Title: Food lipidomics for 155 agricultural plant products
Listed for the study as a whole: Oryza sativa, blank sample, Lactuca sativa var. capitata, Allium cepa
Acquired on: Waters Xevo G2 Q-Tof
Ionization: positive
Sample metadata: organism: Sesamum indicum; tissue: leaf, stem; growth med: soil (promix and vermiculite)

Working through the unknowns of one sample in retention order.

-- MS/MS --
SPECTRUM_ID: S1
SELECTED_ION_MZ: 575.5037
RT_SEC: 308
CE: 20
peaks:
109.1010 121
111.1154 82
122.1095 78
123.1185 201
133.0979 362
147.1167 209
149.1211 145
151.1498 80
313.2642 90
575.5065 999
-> Ion formula probably C37H67O4+. This scan alone may not settle the call.

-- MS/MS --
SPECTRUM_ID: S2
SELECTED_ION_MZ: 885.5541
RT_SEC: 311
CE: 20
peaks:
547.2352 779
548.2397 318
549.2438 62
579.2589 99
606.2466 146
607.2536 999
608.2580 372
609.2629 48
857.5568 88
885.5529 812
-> Assigned ions: 607.2536 C35H35N4O6+, 547.2352 C33H31N4O4+. Likely formula C55H72N4O6 ([M+H]+, ion C55H73N4O6+). Likely class: Tetrapyrroles and derivatives.
Candidates for C55H72N4O6 [M+H]+, with the chance of each: C=CC1=C(C)C2=NC1=CC1=NC(=C(CC)C1=CO)C=c1[nH]c3c(c1C)C(=O)C(C(=O)OC)C=3C1=NC(=C2)C(C)C1CCC(=O)OCC=C(C)CCCC(C)CCCC(C)CCCC(C)C, p=30%; C=CC1=C(C)C2=NC1=CC1=NC(=CC3=NC4=C(C5=NC(=C2)C(C)C5CCC(=O)OCC=C(C)CCCC(C)CCCC(C)CCCC(C)C)C(O)(C(=O)OC)C(=O)C4=C3C)C(CC)=C1C, p=7%; C=CC1=C2C=C3N=C(C=c4[nH]c5c(c4C)C(=O)C(C(=O)OC)C=5C4=NC(=CC(=N2)C1=CO)C(C)C4CCC(=O)OCC=C(C)CCCC(C)CCCC(C)CCCC(C)C)C(CC)=C3C, p=4%; none of these, p=59%

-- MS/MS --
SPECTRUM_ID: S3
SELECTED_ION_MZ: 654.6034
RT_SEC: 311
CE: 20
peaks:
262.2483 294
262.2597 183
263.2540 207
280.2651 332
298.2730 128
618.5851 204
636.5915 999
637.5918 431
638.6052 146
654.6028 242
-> Losses from the precursor: H2O to 636.5915, 2 H2O to 618.5851. Peaks explained: 636.5915 C40H78NO4+, 618.5851 C40H76NO3+. Tentatively the lipid Cer 40:1;O4 (C40H79NO5, [M+H]+).

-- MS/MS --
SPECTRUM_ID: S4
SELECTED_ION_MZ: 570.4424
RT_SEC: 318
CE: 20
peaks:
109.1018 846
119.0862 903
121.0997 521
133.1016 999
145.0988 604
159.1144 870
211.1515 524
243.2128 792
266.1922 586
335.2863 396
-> By mass alone: 133.1016 C10H13+, 119.0862 C9H11+, 109.1018 C8H13+.

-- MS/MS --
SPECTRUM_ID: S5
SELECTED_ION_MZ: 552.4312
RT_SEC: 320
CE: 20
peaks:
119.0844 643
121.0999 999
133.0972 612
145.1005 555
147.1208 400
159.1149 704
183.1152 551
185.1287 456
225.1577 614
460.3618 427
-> By mass alone: 145.1005 C11H13+, 133.0972 C5H13N2O2+.

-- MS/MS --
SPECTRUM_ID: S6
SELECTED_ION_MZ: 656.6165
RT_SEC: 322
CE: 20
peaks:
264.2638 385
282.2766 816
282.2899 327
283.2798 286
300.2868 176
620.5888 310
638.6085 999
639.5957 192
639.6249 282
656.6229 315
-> Losses from the precursor: H2O to 638.6085. Ion formula probably C40H82NO5+. This scan alone may not settle the call.

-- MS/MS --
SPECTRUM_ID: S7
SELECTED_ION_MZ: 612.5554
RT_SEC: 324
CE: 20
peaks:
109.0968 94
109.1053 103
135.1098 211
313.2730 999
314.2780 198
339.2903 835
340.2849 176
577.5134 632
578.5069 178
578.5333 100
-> Ion formula probably C37H74NO5+.

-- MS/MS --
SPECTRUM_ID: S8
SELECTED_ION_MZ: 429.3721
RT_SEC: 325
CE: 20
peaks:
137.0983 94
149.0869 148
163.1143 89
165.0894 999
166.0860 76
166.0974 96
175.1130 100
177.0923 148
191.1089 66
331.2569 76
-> Ion formula C29H49O2+; adduct and structure open. This scan alone may not settle the call.

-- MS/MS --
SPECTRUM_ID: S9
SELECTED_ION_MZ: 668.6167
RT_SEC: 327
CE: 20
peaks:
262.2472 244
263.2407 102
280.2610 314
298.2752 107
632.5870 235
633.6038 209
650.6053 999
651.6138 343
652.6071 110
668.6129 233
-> Losses from the precursor: H2O to 650.6053. Likely formula C41H81NO5 ([M+H]+, ion C41H82NO5+). Likely class: Sphingolipids. This scan alone may not settle the call.

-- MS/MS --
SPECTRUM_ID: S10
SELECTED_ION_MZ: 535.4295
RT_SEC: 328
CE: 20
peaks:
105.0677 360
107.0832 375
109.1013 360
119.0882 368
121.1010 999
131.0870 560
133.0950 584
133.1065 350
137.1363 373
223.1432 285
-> Ion formula probably C40H55+. Some main peaks are unassigned, so the spectrum may be mixed.

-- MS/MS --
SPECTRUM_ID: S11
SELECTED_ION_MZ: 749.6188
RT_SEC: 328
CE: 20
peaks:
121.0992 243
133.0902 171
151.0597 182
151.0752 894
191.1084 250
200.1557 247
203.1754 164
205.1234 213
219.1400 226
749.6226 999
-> Ion formula probably C53H81O2+. This scan alone may not settle the call.

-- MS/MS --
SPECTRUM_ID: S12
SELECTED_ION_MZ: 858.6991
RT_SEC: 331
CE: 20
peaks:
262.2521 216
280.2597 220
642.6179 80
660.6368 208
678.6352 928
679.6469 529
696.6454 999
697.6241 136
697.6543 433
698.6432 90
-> Losses from the precursor: C6H10O5 to 696.6454, C6H12O6 to 678.6352. Ion formula C49H96NO10+; adduct and structure open. This scan alone may not settle the call.

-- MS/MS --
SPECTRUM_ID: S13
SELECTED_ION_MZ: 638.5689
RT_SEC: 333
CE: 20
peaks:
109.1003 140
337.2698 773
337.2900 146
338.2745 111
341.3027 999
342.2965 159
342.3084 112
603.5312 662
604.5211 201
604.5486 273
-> Losses from the precursor: H2O + NH3 to 603.5312. Ion formula C39H76NO5+; adduct and structure open. This scan alone may not settle the call.

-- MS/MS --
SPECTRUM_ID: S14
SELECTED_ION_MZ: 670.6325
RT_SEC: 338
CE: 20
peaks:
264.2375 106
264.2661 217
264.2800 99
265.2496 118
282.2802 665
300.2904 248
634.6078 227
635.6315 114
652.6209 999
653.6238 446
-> Losses from the precursor: H2O to 652.6209. Tentatively the lipid Cer 41:0;O4 (C41H83NO5, [M+H]+). The call may need more than this one scan.

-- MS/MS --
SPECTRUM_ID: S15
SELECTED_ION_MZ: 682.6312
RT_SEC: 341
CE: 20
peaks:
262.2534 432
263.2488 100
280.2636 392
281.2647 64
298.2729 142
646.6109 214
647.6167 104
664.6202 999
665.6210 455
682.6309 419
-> Losses from the precursor: H2O to 664.6202, 2 H2O to 646.6109. Ion formula C42H84NO5+; adduct and structure open. This scan alone may not settle the call.

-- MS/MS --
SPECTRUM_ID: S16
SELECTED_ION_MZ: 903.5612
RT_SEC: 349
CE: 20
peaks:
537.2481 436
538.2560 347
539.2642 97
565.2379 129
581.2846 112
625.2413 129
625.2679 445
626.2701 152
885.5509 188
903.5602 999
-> Losses from the precursor: H2O to 885.5509. Tentatively C=Cc1c(C)c2cc3nc(c4c5nc(cc6[nH]c(cc1[nH]2)c(C)c6CC)C(C)=C5C(=O)OC4(O)C(=O)OC)C(CCC(=O)OCC=C(C)CCCC(C)CCCC(C)CCCC(C)C)C3C or a related isomer (C55H74N4O7, [M+H]+). This scan alone may not settle the call.
Candidates for C55H74N4O7 [M+H]+, with the chance of each: C=Cc1c(C)c2cc3nc(c4c5nc(cc6[nH]c(cc1[nH]2)c(C)c6CC)C(C)=C5C(=O)OC4(O)C(=O)OC)C(CCC(=O)OCC=C(C)CCCC(C)CCCC(C)CCCC(C)C)C3C, p=57%; none of these, p=43%

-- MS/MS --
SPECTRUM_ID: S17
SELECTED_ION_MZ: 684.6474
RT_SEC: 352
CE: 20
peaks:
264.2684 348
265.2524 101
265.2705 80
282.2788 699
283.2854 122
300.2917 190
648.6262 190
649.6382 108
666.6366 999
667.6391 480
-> Losses from the precursor: H2O to 666.6366, 2 H2O to 648.6262. Main product ions: 666.6366 C42H84NO4+, 282.2788 C18H36NO+, 264.2684 C18H34N+. Tentatively the lipid Cer 42:0;O4 (C42H85NO5, [M+H]+).

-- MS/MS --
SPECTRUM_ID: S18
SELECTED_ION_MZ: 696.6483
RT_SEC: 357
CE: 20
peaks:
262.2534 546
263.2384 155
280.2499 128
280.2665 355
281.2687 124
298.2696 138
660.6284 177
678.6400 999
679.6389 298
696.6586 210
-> Losses from the precursor: H2O to 678.6400, 2 H2O to 660.6284. Tentatively the lipid Cer 43:1;O4 (C43H85NO5, [M+H]+). This scan alone may not settle the call.

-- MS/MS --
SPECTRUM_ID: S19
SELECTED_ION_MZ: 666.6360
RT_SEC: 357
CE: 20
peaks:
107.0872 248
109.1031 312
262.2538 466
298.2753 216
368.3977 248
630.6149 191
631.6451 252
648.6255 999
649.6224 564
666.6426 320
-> Losses from the precursor: H2O to 648.6255, 2 H2O to 630.6149. Ion formula C42H84NO4+; adduct and structure open. This scan alone may not settle the call.

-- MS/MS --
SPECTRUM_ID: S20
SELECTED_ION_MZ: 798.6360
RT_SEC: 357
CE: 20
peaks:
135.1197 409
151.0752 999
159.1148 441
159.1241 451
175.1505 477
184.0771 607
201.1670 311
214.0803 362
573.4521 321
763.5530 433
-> By mass alone: 159.1241 C6H15N4O+.

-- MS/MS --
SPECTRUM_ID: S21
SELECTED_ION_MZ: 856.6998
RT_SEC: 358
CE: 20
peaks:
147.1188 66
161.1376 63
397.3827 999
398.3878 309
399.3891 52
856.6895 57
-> [M+NH4]+ of C53H90O7: CCCCCC=CCC=CCCCCCCCC(=O)OCC1OC(OC2CCC3(C)C(=CCC4C3CCC3(C)C(C(C)CCC(CC)C(C)C)CCC43)C2)C(O)C(O)C1O, or an isomer much like it. Likely class: Steroids and steroid derivatives. This scan alone may not settle the call.
Candidates for C53H90O7 [M+NH4]+, with the chance of each: CCCCCC=CCC=CCCCCCCCC(=O)OCC1OC(OC2CCC3(C)C(=CCC4C3CCC3(C)C(C(C)CCC(CC)C(C)C)CCC43)C2)C(O)C(O)C1O, p=26%; CCCCCCC=CCC=CCCCCCCC(=O)OCC1OC(OC2CCC3(C)C(=CCC4C3CCC3(C)C(C(C)CCC(CC)C(C)C)CCC43)C2)C(O)C(O)C1O, p=4%; CCCCCCC=CCC=CCCCCCCCC(=O)OCC1OC(OC2CCC3(C)C(=CCC4C3CCC3(C)C(C(C)CCC(C)C(C)C)CCC43)C2)C(O)C(O)C1O, p=4%; none of these, p=66%

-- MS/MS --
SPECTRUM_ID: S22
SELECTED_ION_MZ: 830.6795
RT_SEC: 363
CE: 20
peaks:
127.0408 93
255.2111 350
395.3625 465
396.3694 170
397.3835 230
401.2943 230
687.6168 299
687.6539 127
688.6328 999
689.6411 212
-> Unassigned.

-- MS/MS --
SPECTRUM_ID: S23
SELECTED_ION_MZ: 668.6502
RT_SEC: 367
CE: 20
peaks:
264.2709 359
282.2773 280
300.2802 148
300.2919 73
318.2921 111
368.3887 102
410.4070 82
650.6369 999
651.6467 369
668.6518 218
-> Ion formula C42H86NO4+; adduct and structure open. This scan alone may not settle the call.

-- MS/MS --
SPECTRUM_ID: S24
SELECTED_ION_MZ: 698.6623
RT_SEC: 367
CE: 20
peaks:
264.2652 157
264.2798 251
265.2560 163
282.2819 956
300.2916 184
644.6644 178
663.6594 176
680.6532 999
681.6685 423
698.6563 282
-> Losses from the precursor: H2O to 680.6532. Ion formula probably C43H88NO5+. This scan alone may not settle the call.

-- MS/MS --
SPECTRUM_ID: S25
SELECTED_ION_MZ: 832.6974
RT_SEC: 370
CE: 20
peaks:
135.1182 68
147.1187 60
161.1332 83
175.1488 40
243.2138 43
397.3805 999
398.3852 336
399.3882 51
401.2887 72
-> Ion formula C51H94NO7+; adduct and structure open. This scan alone may not settle the call.

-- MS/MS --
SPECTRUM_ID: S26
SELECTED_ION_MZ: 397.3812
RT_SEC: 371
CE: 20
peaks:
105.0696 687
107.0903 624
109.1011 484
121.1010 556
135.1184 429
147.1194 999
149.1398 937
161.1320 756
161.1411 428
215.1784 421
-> Fragments: 215.1784 C16H23+, 161.1320 C12H17+, 109.1011 C8H13+, 105.0696 C8H9+. Ion formula probably C29H49+. Some main peaks are unassigned, so the spectrum may be mixed.

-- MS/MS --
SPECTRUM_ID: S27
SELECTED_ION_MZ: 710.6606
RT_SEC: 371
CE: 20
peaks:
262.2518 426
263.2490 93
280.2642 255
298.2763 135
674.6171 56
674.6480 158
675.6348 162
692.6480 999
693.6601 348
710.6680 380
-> Ion formula probably C44H88NO5+. This scan alone may not settle the call.

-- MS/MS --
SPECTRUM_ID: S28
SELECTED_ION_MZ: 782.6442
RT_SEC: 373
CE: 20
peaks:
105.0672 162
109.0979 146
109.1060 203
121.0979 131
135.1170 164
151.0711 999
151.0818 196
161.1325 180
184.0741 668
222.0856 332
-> By mass alone: 161.1325 C12H17+, 135.1170 C10H15+.

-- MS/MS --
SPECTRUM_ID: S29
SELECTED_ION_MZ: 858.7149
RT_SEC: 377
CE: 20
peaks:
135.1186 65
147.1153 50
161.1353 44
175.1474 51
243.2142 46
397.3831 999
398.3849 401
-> Tentatively Sitoindoside II, CCCCCCCCC=CCCCCCCCC(=O)OCC1OC(OC2CCC3(C)C(=CCC4C3CCC3(C)C(C(C)CCC(CC)C(C)C)CCC43)C2)C(O)C(O)C1O or a related isomer (C53H92O7, [M+NH4]+). This scan alone may not settle the call.
Candidates for C53H92O7 [M+NH4]+, with the chance of each: Sitoindoside II, CCCCCCCCC=CCCCCCCCC(=O)OCC1OC(OC2CCC3(C)C(=CCC4C3CCC3(C)C(C(C)CCC(CC)C(C)C)CCC43)C2)C(O)C(O)C1O, p=40%; CCCCCCCCCC=CCCCCCCCC(=O)OCC1OC(OC2CCC3(C)C(=CCC4C3CCC3(C)C(C(C)CCC(C)C(C)C)CCC43)C2)C(O)C(O)C1O, p=6%; CCCCCCCCCCCCCCCCCCC(=O)OCC1OC(OC2CCC3(C)C(=CCC4C3CCC3(C)C(C(C)C=CC(C)C(C)C)CCC43)C2)C(O)C(O)C1O, p=3%; none of these, p=51%

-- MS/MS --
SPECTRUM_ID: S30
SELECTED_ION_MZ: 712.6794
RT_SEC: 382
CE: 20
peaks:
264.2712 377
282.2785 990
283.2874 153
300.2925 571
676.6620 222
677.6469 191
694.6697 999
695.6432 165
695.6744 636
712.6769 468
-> Losses from the precursor: H2O to 694.6697. Tentatively the lipid Cer 44:0;O4 (C44H89NO5, [M+H]+). This scan alone may not settle the call.
